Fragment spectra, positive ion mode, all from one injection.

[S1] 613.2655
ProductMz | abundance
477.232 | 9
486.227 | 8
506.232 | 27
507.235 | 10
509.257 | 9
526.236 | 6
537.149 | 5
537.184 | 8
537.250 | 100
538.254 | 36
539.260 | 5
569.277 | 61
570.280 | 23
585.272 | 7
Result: Ion formula probably C34H37N4O7+. (p = 0.51). Retention 19.5 min.
Peaks: 585.272 C33H37N4O6+ (CO lost); 569.277 C33H37N4O5+ (CO2 lost); 537.250 C32H33N4O4+ (C2H4O3 lost); 506.232 C33H32NO4+; 486.227 C30H32NO5+

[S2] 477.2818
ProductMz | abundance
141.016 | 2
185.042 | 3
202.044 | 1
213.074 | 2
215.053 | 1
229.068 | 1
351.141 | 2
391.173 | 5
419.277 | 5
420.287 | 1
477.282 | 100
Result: Ion C25H42NaO7+, likely [M+Na]+ of C25H42O7; structure open. (p = 0.88). Retention 19.5 min.
Peaks: 477.282 C25H42NaO7+ precursor; 420.287 C25H40O5+•; 419.277 C23H40NaO5+ (C2H2O2 lost); 391.173 C19H28NaO7+ (C6H14 lost); 351.141 C16H24NaO7+; 229.068 C8H14NaO6+; 215.053 C7H12NaO6+; 213.074 C8H14NaO5+; 185.042 C6H10NaO5+; 141.016 C4H6NaO4+

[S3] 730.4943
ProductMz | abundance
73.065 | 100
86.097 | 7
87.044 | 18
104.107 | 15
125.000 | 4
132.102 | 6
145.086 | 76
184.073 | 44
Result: Low-mass fragments fit 145.086 C7H13O3+, 132.102 C6H14NO2+, 104.107 C5H14NO+, 87.044 C4H7O2+, 86.097 C5H12N+, 73.065 C4H9O+. Retention 19.6 min.

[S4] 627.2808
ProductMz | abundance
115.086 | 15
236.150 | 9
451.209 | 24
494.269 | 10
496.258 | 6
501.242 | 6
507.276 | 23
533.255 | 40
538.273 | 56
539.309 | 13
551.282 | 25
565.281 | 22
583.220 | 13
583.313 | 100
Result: Ion formula probably C35H39N4O7+. This scan alone may not settle the call. Retention 19.6 min.

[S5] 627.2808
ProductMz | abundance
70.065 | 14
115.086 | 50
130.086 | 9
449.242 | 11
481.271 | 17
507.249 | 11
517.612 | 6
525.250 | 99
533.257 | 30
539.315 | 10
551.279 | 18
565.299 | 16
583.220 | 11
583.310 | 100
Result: Ion C35H39N4O7+, likely [M+H]+ of C35H38N4O7; structure open. This scan alone may not settle the call. (p = 0.87). Retention 19.8 min.
Peaks: 583.220 C32H31N4O7+ (C3H8 lost); 551.279 C34H37N3O4+•; 525.250 C31H33N4O4+; 507.249 C29H35N2O6+; 130.086 C6H12NO2+; 115.086 C5H11N2O+; 70.065 C4H8N+

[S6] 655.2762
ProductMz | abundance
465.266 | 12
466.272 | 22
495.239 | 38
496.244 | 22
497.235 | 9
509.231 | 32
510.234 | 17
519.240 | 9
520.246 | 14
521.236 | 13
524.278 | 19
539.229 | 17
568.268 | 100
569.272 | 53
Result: Ion formula probably C36H39N4O8+. This scan alone may not settle the call. (p = 0.72). Retention 19.9 min.
Peaks: 568.268 C35H38NO6+ (CHN3O2 lost); 539.229 C31H31N4O5+; 519.240 C32H31N4O3+; 509.231 C33H33O5+; 496.244 C27H34N3O6+; 495.239 C30H31N4O3+; 466.272 C30H34N4O+•; 465.266 C32H35NO2+•

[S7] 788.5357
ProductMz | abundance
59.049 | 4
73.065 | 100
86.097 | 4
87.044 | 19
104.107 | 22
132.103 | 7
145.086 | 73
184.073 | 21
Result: Low-mass fragments fit 145.086 C7H13O3+, 104.107 C5H14NO+, 87.044 C4H7O2+, 73.065 C4H9O+. Commonly read as 104.107 (choline), though other structures fit. Retention 20.0 min.

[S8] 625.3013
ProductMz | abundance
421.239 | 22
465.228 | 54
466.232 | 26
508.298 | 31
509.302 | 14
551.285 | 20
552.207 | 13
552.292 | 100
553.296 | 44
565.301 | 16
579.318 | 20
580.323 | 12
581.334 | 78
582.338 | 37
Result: Ion formula probably C36H41N4O6+. This scan alone may not settle the call. Retention 20.1 min.

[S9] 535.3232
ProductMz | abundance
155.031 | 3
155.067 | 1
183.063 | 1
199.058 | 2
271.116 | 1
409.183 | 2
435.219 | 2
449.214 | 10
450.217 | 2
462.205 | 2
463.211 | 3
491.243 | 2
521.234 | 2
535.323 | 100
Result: Ion C28H48NaO8+, likely [M+Na]+ of C28H48O8; structure open. (p = 0.89). Retention 20.3 min.
Peaks: 535.323 C28H48NaO8+ precursor; 449.214 C22H34NaO8+ (C6H14 lost); 409.183 C19H30NaO8+; 199.058 C7H12NaO5+; 183.063 C7H12NaO4+; 155.067 C6H12NaO3+; 155.031 C5H8NaO4+

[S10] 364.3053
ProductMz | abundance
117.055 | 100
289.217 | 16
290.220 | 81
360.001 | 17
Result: Ion formula probably C19H42NO5+. This scan alone may not settle the call. Retention 20.4 min.

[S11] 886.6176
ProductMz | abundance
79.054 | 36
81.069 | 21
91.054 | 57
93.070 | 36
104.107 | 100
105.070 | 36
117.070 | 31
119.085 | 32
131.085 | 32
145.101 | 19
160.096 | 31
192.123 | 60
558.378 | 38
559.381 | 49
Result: Ion formula probably C55H84NO8+. Retention 20.5 min.
Peaks: 558.378 C33H52NO6+; 192.123 C8H18NO4+; 160.096 C7H14NO3+; 145.101 C11H13+; 131.085 C10H11+; 119.085 C9H11+; 117.070 C9H9+; 105.070 C8H9+; 104.107 C5H14NO+; 93.070 C7H9+; 91.054 C7H7+; 81.069 C6H9+; 79.054 C6H7+

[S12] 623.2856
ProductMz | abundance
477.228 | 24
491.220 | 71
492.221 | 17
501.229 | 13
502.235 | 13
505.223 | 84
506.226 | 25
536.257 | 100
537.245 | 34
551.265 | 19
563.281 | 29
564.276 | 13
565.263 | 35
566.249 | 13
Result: Ion formula probably C36H39N4O6+. This scan alone may not settle the call. Retention 20.7 min.

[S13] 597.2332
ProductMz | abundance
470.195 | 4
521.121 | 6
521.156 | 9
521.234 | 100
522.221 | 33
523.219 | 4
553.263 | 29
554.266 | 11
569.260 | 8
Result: Ion formula probably C33H33N4O7+. This scan alone may not settle the call. Retention 20.8 min.

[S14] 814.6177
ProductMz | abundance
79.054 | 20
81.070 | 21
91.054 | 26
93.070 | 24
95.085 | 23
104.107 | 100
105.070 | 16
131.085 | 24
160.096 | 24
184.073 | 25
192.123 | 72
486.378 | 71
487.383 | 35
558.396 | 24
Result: Low-mass fragments fit 160.096 C7H14NO3+, 131.085 C10H11+, 105.070 C8H9+, 104.107 C5H14NO+, 95.085 C7H11+, 93.070 C7H9+, 91.054 C7H7+, 81.070 C6H9+, 79.054 C6H7+. Commonly read as 104.107 (choline), 91.054 (benzyl or tropylium), though other structures fit. Retention 21.0 min.

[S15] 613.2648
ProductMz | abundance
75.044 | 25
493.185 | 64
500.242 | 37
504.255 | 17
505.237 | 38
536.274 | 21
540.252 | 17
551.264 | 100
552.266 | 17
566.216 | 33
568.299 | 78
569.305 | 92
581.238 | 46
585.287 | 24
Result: Ion C34H37N4O7+, likely [M+H]+ of C34H36N4O7; structure open. This scan alone may not settle the call. (p = 0.72). Retention 21.1 min.
Peaks: 581.238 C33H33N4O6+ (CH4O lost); 551.264 C33H35N4O4+ (CH2O3 lost); 493.185 C26H27N3O7+•; 75.044 C3H7O2+

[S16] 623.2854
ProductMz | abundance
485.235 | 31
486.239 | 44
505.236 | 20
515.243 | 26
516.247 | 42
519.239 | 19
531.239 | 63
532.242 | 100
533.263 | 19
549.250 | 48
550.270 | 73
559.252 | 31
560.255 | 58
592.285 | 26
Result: Ion C36H39N4O6+, likely [M+H]+ of C36H38N4O6; structure open. This scan alone may not settle the call. (p = 0.72). Retention 21.2 min.
Peaks: 560.255 C35H34N3O4+ (CH5NO2 lost); 550.270 C34H36N3O4+ (C2H3NO2 lost); 549.250 C33H33N4O4+ (C3H6O2 lost); 531.239 C33H31N4O3+ (C3H8O3 lost); 519.239 C32H31N4O3+; 486.239 C29H32N3O4+

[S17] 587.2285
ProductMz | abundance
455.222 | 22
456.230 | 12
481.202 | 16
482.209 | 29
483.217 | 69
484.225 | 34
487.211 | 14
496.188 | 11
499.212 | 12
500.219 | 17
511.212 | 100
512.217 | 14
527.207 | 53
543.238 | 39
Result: Ion formula probably C35H31N4O5+. This scan alone may not settle the call. (p = 0.73). Retention 21.3 min.
Peaks: 543.238 C34H31N4O3+ (CO2 lost); 527.207 C33H27N4O3+ (C2H4O2 lost); 511.212 C33H27N4O2+ (C2H4O3 lost); 500.219 C32H28N4O2+•; 499.212 C32H27N4O2+ (C3H4O3 lost); 496.188 C32H24N4O2+•; 484.225 C32H28N4O+•; 456.230 C31H28N4+•
Structure candidates for C35H30N4O5 [M+H]+, most likely first: C=CC1=C(C)c2cc3[nH]c(c(C=CC(=O)O)c3C)c3c4nc(cc5[nH]c(cc1n2)c(C)c5C=C)C(C)=C4C(=O)C3C(=O)OC 27%; not listed 73%

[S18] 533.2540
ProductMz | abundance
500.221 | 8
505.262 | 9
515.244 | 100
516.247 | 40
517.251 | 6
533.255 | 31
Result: Ion formula probably C33H33N4O3+. (p = 0.60). Retention 21.4 min.
Peaks: 533.255 C33H33N4O3+ precursor; 515.244 C33H31N4O2+ (H2O lost)

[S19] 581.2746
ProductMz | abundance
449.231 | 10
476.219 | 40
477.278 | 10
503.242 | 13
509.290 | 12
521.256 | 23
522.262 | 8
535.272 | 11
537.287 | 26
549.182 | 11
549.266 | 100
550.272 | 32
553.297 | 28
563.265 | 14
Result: Ion formula probably C34H37N4O5+. This scan alone may not settle the call. Retention 21.4 min.

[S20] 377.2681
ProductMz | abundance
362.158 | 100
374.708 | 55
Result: Ion formula probably C23H37O4+. This scan alone may not settle the call. Retention 21.6 min.

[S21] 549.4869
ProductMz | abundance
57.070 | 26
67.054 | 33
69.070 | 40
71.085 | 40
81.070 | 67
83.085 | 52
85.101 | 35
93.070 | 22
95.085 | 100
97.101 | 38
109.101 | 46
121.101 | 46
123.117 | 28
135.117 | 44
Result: Ion C35H65O4+, likely [M+H-H2O]+ of C35H66O5; structure open. (p = 0.89). Retention 21.7 min.
Peaks: 135.117 C10H15+; 123.117 C9H15+; 121.101 C9H13+; 109.101 C8H13+; 97.101 C7H13+; 95.085 C7H11+; 93.070 C7H9+; 85.101 C6H13+; 83.085 C6H11+; 81.070 C6H9+; 71.085 C5H11+; 69.070 C5H9+; 67.054 C5H7+; 57.070 C4H9+

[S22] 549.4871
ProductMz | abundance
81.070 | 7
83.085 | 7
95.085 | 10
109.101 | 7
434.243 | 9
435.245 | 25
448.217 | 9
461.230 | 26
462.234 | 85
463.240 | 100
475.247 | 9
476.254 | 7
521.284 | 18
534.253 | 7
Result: Composition C35H65O4+; not identified further. This scan alone may not settle the call. Retention 21.9 min.

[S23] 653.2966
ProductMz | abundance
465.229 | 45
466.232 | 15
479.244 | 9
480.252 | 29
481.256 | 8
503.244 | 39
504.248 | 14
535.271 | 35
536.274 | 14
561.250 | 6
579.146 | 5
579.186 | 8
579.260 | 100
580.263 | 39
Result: Ion C37H41N4O7+, likely [M+H]+ of C37H40N4O7; structure open. (p = 0.75). Retention 22.1 min.
Peaks: 579.260 C34H35N4O5+ (C3H6O2 lost); 561.250 C34H33N4O4+ (C3H8O3 lost); 535.271 C33H35N4O3+; 503.244 C32H31N4O2+; 465.229 C29H29N4O2+
Structure candidates for C37H40N4O7 [M+H]+, most likely first: C=Cc1c2[nH]c(c1C)C=C1N=C(C(=C(O)C(=O)OC)C3=NC(=CC4=NC(=C2)C(C)=C4CC)C(C)=C3C(=O)OC)C(CCC(=O)OC)C1C 12%; not listed 88%

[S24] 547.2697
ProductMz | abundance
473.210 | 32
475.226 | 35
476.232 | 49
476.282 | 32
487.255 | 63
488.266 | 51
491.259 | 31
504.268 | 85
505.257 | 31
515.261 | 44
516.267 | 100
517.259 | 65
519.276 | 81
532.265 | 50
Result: Mass differences fit CH2O to 517.259. Retention 22.2 min.

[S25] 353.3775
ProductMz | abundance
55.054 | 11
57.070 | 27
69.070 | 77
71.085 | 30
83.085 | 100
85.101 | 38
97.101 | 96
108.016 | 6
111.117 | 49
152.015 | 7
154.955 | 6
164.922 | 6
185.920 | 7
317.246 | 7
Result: A weak lead: FOH 24:1, C24H48O, [M+H]+. (p = 0.56). Retention 22.4 min.
Peaks: 111.117 C8H15+; 97.101 C7H13+; 85.101 C6H13+; 83.085 C6H11+; 71.085 C5H11+; 69.070 C5H9+; 57.070 C4H9+; 55.054 C4H7+

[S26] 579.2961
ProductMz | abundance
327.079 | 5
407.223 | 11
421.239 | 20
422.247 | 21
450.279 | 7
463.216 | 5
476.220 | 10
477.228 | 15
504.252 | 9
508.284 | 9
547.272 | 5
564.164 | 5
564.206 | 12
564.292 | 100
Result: Composition C35H39N4O4+; not identified further. This scan alone may not settle the call. Some main peaks are unassigned, so the spectrum may be mixed. Retention 22.5 min.

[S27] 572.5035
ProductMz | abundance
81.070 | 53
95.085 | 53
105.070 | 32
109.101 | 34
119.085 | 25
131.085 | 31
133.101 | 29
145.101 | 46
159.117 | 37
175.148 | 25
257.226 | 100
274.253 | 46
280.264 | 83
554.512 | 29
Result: Ion formula probably C37H66NO3+. (p = 0.78). Retention 22.7 min.
Peaks: 280.264 C18H34NO+; 274.253 C19H32N+; 257.226 C19H29+; 175.148 C13H19+; 159.117 C12H15+; 145.101 C11H13+; 133.101 C10H13+; 131.085 C10H11+; 119.085 C9H11+; 109.101 C8H13+; 105.070 C8H9+; 95.085 C7H11+; 81.070 C6H9+

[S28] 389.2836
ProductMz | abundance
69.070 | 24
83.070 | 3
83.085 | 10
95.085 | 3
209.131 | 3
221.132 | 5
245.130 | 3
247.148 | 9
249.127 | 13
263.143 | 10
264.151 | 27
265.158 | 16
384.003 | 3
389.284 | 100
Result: Candidate ion formulas, none certain: C28H37O+ (68% of fragment height). If C28H37O+: main product ions: 265.158 C19H21O+, 263.143 C19H19O+, 249.127 C18H17O+, 247.148 C19H19+, 221.132 C17H17+, 95.085 C7H11+, 83.085 C6H11+, 69.070 C5H9+. Retention 22.7 min.

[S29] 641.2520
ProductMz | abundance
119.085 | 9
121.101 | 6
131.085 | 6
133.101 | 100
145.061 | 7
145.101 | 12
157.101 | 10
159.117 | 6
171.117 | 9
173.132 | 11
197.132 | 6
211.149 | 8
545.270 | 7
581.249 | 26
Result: Low-mass fragments fit 173.132 C13H17+, 159.117 C12H15+, 157.101 C12H13+, 145.101 C11H13+, 145.061 C5H9N2O3+, 133.101 C10H13+, 131.085 C10H11+, 121.101 C9H13+, 119.085 C9H11+. Retention 22.8 min.

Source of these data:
Source given for the study: environmental samples
Acquired on: Q Exactive
Preparation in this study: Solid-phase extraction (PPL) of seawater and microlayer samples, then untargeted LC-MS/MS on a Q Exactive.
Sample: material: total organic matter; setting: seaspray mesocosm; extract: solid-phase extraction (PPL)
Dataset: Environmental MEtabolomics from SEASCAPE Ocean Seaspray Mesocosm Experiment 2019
